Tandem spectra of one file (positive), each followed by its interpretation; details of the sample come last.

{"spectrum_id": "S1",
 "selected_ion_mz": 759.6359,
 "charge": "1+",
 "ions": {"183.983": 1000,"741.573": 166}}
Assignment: Best ion formula, uncertain: C43H88N2O6P+. A better scan would help confirm this. Much of the strong signal is not assigned to this ion. Eluted at 22.1 min.

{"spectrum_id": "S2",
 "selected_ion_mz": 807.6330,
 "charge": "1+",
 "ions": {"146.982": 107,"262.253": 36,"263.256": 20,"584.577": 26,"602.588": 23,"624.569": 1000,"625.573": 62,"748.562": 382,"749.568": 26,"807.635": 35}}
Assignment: Tentatively the lipid SM 40:2;O2 (C45H89N2O6P, [M+Na]+). (p = 0.51). Eluted at 22.2 min.
Annotated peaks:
146.982 C2H5NaO4P+
624.569 C40H75NNaO2+ (C5H14NO4P lost)
748.562 C42H80NNaO6P+ (C3H9N lost)
807.635 C45H89N2NaO6P+ (precursor)

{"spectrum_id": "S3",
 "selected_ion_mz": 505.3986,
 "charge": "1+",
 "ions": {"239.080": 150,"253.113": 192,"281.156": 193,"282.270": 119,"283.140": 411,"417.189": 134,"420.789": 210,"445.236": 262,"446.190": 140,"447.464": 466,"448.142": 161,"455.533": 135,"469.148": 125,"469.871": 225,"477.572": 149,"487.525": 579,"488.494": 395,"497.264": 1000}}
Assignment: Best ion formula, uncertain: C30H53N2O4+. A better scan would help confirm this. Much of the strong signal is not assigned to this ion. Eluted at 22.5 min.

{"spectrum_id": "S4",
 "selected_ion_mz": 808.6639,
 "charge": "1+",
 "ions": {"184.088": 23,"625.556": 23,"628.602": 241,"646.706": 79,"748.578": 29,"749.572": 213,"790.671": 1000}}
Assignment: Best ion formula, uncertain: C48H90NO8+. Much of the strong signal is not assigned to this ion. Eluted at 22.5 min.

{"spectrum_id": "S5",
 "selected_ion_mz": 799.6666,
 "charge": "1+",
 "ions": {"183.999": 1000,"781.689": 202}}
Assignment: Ion formula C46H92N2O6P+; adduct and structure open. A better scan would help confirm this. Eluted at 22.5 min.

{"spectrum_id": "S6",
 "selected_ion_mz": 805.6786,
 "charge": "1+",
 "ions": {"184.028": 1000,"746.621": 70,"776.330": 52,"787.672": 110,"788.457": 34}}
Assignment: Ion formula C45H94N2O7P+; adduct and structure open. A better scan would help confirm this. Eluted at 22.6 min.

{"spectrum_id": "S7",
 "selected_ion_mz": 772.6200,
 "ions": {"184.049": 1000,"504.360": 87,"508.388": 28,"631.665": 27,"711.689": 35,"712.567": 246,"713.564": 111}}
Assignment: Tentatively the lipid PC O-36:2 (C44H86NO7P, [M+H]+). A better scan would help confirm this. (p = 0.69). Eluted at 22.6 min.
Annotated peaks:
712.567 C41H79NO6P+ (C3H8O lost)

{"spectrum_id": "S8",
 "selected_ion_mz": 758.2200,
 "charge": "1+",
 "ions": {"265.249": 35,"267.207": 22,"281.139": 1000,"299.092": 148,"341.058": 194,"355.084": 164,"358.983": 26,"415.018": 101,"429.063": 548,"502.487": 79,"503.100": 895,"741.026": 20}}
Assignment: Reads as siloxane background ion. A better scan would help confirm this. (p = 0.93). Eluted at 22.7 min.

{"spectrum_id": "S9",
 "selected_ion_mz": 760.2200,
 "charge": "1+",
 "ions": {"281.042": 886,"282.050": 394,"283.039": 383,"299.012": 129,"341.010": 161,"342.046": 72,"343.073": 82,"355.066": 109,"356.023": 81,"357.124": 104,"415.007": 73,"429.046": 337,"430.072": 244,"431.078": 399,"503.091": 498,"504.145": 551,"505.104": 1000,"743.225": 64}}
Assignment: Reads as siloxane background ion. A better scan would help confirm this. (p = 0.93). Eluted at 22.7 min.

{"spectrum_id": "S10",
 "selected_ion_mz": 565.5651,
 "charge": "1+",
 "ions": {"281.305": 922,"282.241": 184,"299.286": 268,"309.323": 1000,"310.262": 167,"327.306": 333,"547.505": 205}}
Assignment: Ion formula C36H73N2O2+; adduct and structure open. A better scan would help confirm this. Much of the strong signal is not assigned to this ion. Eluted at 22.8 min.

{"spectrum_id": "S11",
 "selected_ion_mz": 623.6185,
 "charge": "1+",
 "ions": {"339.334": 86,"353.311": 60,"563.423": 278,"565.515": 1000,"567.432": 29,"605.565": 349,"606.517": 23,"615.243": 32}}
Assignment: Reads as inorganic or metal-containing ion. A better scan would help confirm this. (p = 0.78). Eluted at 22.8 min.

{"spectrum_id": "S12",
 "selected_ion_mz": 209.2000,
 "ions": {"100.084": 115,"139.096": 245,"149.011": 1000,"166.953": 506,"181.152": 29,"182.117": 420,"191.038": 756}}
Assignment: Best ion formula, uncertain: C13H25N2+. A better scan would help confirm this. Much of the strong signal is not assigned to this ion. Eluted at 23.0 min.

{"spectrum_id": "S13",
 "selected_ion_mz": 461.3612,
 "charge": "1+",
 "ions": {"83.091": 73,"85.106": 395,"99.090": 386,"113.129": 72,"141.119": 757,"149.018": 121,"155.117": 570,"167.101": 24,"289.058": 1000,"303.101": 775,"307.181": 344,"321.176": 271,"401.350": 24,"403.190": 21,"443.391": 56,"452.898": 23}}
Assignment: Ion formula C29H49O4+; adduct and structure open. A better scan would help confirm this. Much of the strong signal is not assigned to this ion. Eluted at 23.0 min.

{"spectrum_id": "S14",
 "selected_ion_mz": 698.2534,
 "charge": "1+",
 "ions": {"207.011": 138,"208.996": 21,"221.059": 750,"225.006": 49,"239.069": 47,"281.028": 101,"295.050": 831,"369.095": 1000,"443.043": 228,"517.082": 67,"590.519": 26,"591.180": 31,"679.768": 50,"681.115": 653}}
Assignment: Reads as siloxane background ion. A better scan would help confirm this. (p = 0.93). Eluted at 23.1 min.

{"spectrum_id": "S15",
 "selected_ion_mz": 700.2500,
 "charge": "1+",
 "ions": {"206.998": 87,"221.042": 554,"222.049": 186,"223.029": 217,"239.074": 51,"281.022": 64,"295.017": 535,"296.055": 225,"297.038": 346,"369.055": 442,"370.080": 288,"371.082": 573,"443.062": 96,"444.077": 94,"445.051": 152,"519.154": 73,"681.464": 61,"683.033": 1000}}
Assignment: Reads as siloxane background ion. A better scan would help confirm this. (p = 0.93). Eluted at 23.1 min.

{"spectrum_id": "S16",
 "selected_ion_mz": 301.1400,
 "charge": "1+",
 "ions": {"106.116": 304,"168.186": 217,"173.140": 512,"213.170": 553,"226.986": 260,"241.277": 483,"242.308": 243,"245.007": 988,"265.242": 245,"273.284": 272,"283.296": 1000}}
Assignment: Ion formula C16H22NaO4+; adduct and structure open. Another ion of the same compound would help confirm this. Eluted at 23.2 min.

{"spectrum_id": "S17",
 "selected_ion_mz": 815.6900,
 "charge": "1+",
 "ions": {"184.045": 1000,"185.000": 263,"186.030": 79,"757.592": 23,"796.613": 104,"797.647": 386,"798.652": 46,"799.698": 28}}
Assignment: Best ion formula, uncertain: C47H94N2O6P+. The selected precursor is its M+2 isotope peak. Eluted at 23.2 min.

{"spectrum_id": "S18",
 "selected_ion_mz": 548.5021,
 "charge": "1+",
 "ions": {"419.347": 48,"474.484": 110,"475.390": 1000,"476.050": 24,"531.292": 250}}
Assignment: Ion formula C35H66NO3+; adduct and structure open. A better scan would help confirm this. Much of the strong signal is not assigned to this ion. Eluted at 23.3 min.

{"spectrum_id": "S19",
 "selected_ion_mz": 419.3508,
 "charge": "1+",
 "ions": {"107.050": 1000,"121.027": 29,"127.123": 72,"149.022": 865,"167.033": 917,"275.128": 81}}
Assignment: Best ion formula, uncertain: C27H47O3+. A better scan would help confirm this. Eluted at 23.4 min.

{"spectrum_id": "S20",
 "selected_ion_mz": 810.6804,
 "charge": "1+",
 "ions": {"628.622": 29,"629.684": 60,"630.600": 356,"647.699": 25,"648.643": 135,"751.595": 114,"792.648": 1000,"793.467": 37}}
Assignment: Tentatively the lipid HexCer 42:1;O3 (C48H93NO9, [M+H-H2O]+). (p = 0.53). Eluted at 23.4 min.
Annotated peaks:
630.600 C45H76N+ (C3H16O8 lost)
792.648 C48H88O8+•

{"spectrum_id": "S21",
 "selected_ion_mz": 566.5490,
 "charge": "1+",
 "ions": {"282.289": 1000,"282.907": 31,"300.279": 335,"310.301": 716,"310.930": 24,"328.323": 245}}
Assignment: Best ion formula, uncertain: C36H72NO3+. Much of the strong signal is not assigned to this ion. Eluted at 23.4 min.

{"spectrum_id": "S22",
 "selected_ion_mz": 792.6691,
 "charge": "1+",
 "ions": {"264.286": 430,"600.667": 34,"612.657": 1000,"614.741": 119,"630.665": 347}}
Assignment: Tentatively the lipid HexCer 42:2;O2 (C48H91NO8, [M+H-H2O]+). A better scan would help confirm this. (p = 0.67). Eluted at 23.4 min.

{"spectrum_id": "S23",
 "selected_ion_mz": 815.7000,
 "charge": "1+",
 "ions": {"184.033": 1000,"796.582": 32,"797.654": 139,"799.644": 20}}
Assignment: Ion formula C47H96N2O6P+; adduct and structure open. A better scan would help confirm this. Much of the strong signal is not assigned to this ion. Eluted at 23.5 min.

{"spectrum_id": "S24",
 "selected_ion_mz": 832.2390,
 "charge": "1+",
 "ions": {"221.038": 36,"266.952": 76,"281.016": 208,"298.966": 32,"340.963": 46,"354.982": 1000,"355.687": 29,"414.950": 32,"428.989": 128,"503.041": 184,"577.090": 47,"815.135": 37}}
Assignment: Reads as siloxane background ion. A better scan would help confirm this. (p = 0.93). Eluted at 23.5 min.

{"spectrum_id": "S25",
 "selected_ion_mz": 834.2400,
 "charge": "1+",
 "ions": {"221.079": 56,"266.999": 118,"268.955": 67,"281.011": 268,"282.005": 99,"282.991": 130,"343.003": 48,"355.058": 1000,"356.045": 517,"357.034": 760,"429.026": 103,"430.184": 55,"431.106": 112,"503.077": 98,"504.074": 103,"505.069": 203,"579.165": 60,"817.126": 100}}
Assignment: Reads as siloxane background ion. A better scan would help confirm this. (p = 0.93). Eluted at 23.5 min.

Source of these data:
Organism or sample type: Homo sapiens
MS platform: LTQ Velos ETD
Method: lipidomics LC-MS/MS positive mode
Clinical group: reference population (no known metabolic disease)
Material: cerebrospinal fluid
Project: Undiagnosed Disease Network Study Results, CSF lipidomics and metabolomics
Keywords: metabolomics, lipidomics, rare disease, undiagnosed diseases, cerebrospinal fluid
